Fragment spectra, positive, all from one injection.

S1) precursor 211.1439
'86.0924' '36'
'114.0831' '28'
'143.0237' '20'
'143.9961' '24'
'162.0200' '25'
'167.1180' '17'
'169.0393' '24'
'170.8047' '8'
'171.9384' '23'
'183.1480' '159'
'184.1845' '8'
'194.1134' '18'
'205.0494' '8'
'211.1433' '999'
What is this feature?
Ion C11H19N2O2+, likely [M+H]+ of C11H18N2O2; structure open. Observed at 0.8 min.

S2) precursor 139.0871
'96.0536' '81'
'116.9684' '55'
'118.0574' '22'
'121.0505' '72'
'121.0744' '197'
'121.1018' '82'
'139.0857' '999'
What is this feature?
Ion C7H11N2O+, likely [M+H]+ of C7H10N2O; structure open. This scan alone may not settle the call. Observed at 0.9 min.
Peaks:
  139.0857 precursor
  121.0744 C7H9N2+ (loss of H2O)
Possible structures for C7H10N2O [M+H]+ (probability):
  3-(2-methyl-1H-imidazol-5-yl)prop-2-en-1-ol, Cc1ncc(C=CCO)[nH]1, p=16%
  (5-ethylpyrimidin-2-yl)methanol, CCc1cnc(CO)nc1, p=9%
  (3-amino-2-methyl-4-pyridinyl)methanol, Cc1nccc(CO)c1N, p=6%
  other, p=69%

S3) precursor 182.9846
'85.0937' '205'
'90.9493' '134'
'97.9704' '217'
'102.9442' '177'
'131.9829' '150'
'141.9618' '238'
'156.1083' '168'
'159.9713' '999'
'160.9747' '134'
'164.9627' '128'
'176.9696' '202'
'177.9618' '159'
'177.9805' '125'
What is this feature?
Likely inorganic or metal-containing ion. This scan alone may not settle the call. Observed at 2.0 min.

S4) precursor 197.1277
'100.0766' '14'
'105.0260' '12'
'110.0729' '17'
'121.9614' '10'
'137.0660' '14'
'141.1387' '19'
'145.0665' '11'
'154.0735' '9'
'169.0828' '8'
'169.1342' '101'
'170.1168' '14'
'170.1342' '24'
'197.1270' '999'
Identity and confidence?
Ion formula probably C10H17N2O2+. Observed at 2.3 min.
Peaks:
  197.1270 precursor
  170.1168 C9H16NO2+ (loss of HCN)
  169.1342 C9H17N2O+ (loss of CO)
  141.1387 C8H17N2+ (loss of C2O2)
  100.0766 C5H10NO+ (loss of C5H7NO)

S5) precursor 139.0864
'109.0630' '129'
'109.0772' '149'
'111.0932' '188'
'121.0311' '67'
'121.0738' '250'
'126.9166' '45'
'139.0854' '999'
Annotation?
Ion C7H11N2O+, likely [M+H]+ of C7H10N2O; structure open. Observed at 2.5 min.

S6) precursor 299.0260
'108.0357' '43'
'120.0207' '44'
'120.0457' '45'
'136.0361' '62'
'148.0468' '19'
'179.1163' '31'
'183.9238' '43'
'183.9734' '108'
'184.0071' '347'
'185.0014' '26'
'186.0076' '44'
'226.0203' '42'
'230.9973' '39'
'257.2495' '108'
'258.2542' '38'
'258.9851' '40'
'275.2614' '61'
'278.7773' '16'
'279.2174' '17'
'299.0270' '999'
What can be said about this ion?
Ion formula probably C10H11N4O3S2+. This scan alone may not settle the call. Observed at 2.7 min.
Peaks:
  299.0270 precursor
  185.0014 C6H5N2O3S+
  184.0071 C7H6NO3S+
Possible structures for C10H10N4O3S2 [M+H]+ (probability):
  Cc1nnc(NS(=O)(=O)c2ccc(NC=O)cc2)s1 (in silico), p=7%
  4-[(5-methyl-1,3,4-thiadiazol-2-yl)sulfamoyl]benzamide, Cc1nnc(NS(=O)(=O)c2ccc(C(N)=O)cc2)s1, p=3%
  other, p=90%

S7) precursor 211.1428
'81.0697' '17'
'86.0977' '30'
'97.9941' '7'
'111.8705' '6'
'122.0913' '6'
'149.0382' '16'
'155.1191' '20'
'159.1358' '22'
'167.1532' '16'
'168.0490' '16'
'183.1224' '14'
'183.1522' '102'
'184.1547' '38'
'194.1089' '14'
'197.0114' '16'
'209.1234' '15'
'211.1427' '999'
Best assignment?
Ion formula probably C11H19N2O2+. This scan alone may not settle the call. Observed at 3.1 min.

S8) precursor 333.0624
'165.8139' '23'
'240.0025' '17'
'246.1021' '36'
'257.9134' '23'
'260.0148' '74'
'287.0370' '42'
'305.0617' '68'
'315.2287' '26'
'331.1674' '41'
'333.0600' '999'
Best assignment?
The ion is C12H14N4NaO4S+. Another ion of the same compound would help confirm this. Observed at 3.5 min.

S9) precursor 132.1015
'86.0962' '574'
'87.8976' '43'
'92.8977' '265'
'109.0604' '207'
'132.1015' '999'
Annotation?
Ion C6H14NO2+, likely [M+H]+ of C6H13NO2; structure open. Likely class: Carboxylic acids and derivatives. Observed at 3.7 min.
Peaks:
  132.1015 precursor
  86.0962 C5H12N+ (loss of CH2O2)
Possible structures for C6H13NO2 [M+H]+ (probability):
  Isoleucine, CCC(C)C(N)C(=O)O, p=27%
  Leucine, CC(C)CC(N)C(=O)O, p=5%
  other, p=68%

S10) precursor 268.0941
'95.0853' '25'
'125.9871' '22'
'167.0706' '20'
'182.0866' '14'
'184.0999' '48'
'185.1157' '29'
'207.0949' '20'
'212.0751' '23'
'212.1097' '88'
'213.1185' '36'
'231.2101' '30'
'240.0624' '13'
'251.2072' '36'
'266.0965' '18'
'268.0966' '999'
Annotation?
Ion formula probably C16H14NO3+. This scan alone may not settle the call. Observed at 4.6 min.

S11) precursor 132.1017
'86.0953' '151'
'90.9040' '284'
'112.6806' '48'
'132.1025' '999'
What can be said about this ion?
The ion is C6H14NO2+. This scan alone may not settle the call. Observed at 4.8 min.

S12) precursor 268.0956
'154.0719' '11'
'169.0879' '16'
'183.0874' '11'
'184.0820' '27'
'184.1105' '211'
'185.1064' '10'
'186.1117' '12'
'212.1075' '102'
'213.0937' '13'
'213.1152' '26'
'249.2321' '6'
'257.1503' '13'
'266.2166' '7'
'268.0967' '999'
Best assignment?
Ion formula probably C16H14NO3+. This scan alone may not settle the call. Observed at 5.1 min.
Peaks:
  268.0967 precursor
  212.1075 C14H14NO+ (loss of C2O2)
  184.1105 C13H14N+ (loss of C3O3)
Possible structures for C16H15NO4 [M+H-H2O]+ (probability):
  Coumarin 343, O=C(O)c1cc2cc3c4c(c2oc1=O)CCCN4CCC3, p=30%
  other, p=70%

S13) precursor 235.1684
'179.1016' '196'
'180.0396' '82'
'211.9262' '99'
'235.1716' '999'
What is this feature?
The ion is C15H23O2+. This scan alone may not settle the call. Observed at 5.9 min.

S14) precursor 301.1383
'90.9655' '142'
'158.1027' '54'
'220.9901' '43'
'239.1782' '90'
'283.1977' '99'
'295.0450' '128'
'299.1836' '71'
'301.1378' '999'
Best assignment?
Ion formula probably C16H22NaO4+. This scan alone may not settle the call. Observed at 6.3 min.

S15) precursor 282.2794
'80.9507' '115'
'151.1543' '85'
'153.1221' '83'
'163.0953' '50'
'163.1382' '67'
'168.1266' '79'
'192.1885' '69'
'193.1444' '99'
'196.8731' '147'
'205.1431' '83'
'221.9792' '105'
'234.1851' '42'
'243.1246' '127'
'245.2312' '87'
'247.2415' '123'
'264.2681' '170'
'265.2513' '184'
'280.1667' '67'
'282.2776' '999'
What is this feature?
Ion formula probably C18H36NO+. Observed at 7.3 min.

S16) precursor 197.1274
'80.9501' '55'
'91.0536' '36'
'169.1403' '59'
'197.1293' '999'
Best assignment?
Ion formula probably C10H17N2O2+. Observed at 7.8 min.

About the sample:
MS platform: maXis
Preparation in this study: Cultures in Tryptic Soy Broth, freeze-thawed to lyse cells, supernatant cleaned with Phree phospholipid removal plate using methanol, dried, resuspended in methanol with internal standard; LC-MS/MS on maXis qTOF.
Run type: pooled QC
Project: Staphylococcus healthy skin isolates
